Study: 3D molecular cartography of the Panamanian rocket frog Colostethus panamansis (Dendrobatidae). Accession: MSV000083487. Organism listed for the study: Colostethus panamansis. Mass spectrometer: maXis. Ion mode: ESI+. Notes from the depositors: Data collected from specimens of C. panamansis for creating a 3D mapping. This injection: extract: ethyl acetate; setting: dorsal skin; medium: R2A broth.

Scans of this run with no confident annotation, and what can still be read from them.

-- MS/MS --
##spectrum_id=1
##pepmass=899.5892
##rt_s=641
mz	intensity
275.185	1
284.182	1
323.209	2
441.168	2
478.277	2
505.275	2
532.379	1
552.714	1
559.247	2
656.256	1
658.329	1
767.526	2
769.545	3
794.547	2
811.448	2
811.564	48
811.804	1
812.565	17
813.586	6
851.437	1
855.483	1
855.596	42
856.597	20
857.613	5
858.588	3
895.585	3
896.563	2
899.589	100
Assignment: Mass differences fit CO2 to 855.596, C3H2O3 to 813.586.

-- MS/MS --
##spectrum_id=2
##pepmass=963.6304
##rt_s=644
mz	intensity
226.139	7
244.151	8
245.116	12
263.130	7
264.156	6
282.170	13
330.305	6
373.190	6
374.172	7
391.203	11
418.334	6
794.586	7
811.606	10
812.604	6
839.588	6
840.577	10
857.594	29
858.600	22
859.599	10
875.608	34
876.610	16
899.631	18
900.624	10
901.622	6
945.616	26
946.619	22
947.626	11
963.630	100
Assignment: Mass differences fit H2O to 945.616.

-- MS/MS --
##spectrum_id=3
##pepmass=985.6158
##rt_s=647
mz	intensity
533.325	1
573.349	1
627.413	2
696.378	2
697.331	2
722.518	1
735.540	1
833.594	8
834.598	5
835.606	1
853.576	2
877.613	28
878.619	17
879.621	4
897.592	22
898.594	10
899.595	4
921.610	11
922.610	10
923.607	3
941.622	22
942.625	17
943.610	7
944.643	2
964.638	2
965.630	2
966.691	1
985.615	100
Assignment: Mass differences fit C2H2O to 943.610, CO2 to 941.622.

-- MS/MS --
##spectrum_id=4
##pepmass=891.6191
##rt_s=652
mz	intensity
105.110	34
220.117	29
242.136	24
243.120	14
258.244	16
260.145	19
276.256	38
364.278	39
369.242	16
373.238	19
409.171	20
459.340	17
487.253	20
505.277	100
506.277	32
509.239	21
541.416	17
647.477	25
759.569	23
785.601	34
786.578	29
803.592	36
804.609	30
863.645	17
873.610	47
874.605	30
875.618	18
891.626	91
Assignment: Mass differences fit H2O to 873.610, C5H8O4 to 759.569.

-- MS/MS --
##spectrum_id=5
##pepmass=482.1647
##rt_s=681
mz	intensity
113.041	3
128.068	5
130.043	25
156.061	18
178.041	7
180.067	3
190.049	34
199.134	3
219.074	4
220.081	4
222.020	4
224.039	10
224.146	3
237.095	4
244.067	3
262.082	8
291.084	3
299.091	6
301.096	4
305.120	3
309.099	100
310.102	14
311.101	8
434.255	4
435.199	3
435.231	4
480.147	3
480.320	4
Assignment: Not annotated.

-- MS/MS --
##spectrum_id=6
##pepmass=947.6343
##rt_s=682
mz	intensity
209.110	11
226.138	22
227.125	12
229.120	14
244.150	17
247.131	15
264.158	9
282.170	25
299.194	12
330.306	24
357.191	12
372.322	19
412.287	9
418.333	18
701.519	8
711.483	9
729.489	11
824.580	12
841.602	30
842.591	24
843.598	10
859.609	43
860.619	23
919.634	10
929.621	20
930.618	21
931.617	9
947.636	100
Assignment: Mass differences fit H2O to 929.621, CO to 919.634.

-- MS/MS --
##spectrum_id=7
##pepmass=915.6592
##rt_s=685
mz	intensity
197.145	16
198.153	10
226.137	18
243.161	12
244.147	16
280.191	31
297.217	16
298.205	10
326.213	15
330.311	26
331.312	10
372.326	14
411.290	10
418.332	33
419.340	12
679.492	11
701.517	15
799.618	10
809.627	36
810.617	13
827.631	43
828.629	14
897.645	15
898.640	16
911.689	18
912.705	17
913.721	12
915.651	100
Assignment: Mass differences fit NH3 to 898.640, H2O to 897.645.

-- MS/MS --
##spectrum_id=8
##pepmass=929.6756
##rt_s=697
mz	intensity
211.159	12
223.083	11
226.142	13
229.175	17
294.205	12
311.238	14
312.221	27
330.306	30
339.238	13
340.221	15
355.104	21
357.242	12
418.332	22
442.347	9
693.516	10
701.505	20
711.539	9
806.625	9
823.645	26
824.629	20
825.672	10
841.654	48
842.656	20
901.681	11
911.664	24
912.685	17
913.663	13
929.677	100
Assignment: Mass differences fit H2O to 911.664, CO to 901.681.

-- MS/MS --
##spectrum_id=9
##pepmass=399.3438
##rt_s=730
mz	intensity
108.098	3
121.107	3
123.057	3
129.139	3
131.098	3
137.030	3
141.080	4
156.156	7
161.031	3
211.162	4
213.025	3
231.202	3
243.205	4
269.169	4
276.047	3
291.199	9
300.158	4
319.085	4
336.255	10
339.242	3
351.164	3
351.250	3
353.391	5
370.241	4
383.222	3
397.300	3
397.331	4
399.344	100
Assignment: Fragments with one fitting formula: 129.139 C7H17N2+.

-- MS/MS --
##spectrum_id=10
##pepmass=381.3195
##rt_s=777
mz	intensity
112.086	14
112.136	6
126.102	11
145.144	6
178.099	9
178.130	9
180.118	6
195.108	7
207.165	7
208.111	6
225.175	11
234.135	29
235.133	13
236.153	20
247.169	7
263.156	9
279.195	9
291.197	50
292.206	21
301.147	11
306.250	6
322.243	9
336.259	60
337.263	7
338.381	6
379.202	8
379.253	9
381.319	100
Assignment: Mass differences fit C2H7N to 336.259, C3H9N to 322.243. Fragments with one fitting formula: 145.144 C6H17N4+.

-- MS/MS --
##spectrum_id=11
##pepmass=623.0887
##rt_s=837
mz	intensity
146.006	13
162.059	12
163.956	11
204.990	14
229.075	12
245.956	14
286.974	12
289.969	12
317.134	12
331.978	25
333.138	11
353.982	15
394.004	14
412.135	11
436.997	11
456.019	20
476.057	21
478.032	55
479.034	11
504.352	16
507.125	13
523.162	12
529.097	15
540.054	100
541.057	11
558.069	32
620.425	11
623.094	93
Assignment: Formula candidates: C18H29N2O18P2+ (score 0.17, explains 92%).

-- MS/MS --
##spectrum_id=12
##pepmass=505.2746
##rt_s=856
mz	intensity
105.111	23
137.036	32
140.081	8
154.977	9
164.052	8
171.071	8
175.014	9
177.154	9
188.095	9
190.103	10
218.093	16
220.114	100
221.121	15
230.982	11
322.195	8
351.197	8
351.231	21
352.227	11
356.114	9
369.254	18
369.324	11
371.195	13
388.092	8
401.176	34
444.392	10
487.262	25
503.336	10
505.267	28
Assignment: Mass differences fit H2O to 487.262. Formula candidates: C27H41N2O5S+ (score 0.22, explains 76%).

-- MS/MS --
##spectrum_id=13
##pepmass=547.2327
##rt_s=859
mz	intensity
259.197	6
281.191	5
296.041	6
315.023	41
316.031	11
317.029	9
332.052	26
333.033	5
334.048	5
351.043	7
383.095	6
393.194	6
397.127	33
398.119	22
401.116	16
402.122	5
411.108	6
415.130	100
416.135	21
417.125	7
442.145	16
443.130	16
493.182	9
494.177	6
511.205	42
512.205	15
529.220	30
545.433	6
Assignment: Mass differences fit H2O to 529.220. Formula candidates: C27H35N2O10+ (score 0.09, explains 96%).

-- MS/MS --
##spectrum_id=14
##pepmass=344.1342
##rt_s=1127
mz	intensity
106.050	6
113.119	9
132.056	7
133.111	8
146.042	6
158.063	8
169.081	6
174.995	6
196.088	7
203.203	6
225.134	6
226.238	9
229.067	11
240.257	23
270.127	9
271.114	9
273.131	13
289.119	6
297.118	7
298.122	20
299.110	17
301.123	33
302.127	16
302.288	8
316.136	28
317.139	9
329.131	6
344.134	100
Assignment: Mass differences fit CO to 316.136, CH3NO to 299.110.

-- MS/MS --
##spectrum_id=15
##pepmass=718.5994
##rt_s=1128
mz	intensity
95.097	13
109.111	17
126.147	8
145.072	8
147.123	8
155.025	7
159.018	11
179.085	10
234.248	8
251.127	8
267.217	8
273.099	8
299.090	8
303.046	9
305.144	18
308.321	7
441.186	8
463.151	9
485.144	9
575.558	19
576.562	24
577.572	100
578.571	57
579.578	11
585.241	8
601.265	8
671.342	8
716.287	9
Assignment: Fragments with one fitting formula: 147.123 C5H15N4O+. Formula candidates: C44H80NO6+ (score 0.15, explains 71%).

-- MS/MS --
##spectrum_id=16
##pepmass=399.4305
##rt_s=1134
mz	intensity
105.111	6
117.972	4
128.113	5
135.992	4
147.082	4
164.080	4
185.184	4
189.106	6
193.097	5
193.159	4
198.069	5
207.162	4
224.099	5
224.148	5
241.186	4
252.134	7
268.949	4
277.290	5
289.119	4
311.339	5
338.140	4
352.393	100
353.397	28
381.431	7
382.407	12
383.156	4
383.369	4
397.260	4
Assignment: Mass differences fit NH3 to 382.407. Formula candidates: C25H55N2O+ (score 0.40, explains 31%).

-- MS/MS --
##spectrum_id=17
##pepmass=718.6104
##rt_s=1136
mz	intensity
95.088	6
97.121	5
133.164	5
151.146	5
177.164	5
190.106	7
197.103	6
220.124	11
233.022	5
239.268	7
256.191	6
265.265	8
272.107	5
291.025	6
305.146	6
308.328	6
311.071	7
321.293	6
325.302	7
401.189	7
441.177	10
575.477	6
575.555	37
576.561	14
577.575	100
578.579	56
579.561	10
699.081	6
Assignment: Formula candidates: C41H85NO6P+ (score 0.38, explains 80%).

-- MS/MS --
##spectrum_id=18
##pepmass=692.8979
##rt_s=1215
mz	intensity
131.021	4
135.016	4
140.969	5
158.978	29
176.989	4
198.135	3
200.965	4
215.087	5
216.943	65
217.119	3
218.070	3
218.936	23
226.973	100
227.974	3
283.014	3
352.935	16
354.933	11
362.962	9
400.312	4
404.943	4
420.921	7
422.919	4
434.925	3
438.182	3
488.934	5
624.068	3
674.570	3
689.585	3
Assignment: Likely inorganic or metal-containing ion. Estimated probability 0.80.

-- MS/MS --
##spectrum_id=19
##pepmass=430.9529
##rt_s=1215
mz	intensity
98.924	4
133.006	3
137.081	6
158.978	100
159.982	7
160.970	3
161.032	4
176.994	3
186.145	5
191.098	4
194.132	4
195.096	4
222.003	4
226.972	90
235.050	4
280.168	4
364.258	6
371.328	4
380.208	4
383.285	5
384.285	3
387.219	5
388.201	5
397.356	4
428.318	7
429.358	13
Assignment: Likely inorganic or metal-containing ion. This scan alone may not settle the call. Estimated probability 0.66.
